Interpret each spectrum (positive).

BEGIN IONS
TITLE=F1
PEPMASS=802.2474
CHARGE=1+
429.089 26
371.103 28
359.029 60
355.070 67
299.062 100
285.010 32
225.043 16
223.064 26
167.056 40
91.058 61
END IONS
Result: Likely siloxane background ion. Eluted at 12.7 min.

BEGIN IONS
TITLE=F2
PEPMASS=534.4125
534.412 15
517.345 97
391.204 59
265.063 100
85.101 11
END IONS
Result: The ion is C30H57NNaO5+. This ion alone may not settle the call. Much of the strong signal is not assigned to this ion. Eluted at 12.9 min.

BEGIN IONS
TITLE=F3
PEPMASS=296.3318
296.331 100 C20H42N+ precursor
186.222 1 C12H28N+ (C8H14 lost)
184.206 27 C12H26N+ (C8H16 lost)
183.199 1
182.190 1 C12H24N+ (C8H18 lost)
158.191 1 C10H24N+ (C10H18 lost)
156.175 27 C10H22N+ (C10H20 lost)
154.159 1
84.081 9 C5H10N+
83.086 1 C6H11+
END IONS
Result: Ion C20H42N+, likely [M]+ of C20H42N; structure open. Eluted at 12.8 min.

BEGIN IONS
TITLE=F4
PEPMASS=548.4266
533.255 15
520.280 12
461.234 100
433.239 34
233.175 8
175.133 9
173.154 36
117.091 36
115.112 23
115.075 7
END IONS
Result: Low-mass fragments fit 173.154 C10H21O2+, 117.091 C6H13O2+, 115.112 C7H15O+, 115.075 C6H11O2+. Eluted at 12.6 min.

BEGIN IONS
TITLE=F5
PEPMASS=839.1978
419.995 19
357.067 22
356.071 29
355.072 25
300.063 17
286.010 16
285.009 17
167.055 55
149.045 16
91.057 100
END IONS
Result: Low-mass fragments fit 149.045 C5H9O5+. Eluted at 12.8 min.

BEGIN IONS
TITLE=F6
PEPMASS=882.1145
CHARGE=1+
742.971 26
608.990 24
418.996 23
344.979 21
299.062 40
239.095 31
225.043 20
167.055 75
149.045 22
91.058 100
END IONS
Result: Likely siloxane background ion. Eluted at 12.6 min.

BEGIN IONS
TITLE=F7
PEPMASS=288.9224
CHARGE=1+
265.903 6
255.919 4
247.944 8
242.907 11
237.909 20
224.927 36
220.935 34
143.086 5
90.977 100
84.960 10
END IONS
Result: Likely inorganic or metal-containing ion. This scan alone may not settle the call. Eluted at 13.1 min.

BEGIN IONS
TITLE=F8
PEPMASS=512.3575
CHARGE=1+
512.360 3 C26H51NNaO7+ precursor
453.283 100 C23H42NaO7+ (C3H9N lost)
409.256 3
298.238 10 C17H32NO3+
284.222 5 C16H30NO3+
256.263 4
223.206 3
121.101 4
97.101 3
76.040 19 C2H6NO2+
END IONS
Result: Tentatively LDGCC 16:0, CCCCCCCCCCCCCCCC(=O)OCC(O)COC(OCC[N+](C)(C)C)C(=O)[O-] or a related isomer (C26H51NO7, [M+Na]+). This ion alone may not settle the call. Eluted at 13.0 min.

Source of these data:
Source given for the study: environmental samples
Mass spectrometer: Q Exactive
Material: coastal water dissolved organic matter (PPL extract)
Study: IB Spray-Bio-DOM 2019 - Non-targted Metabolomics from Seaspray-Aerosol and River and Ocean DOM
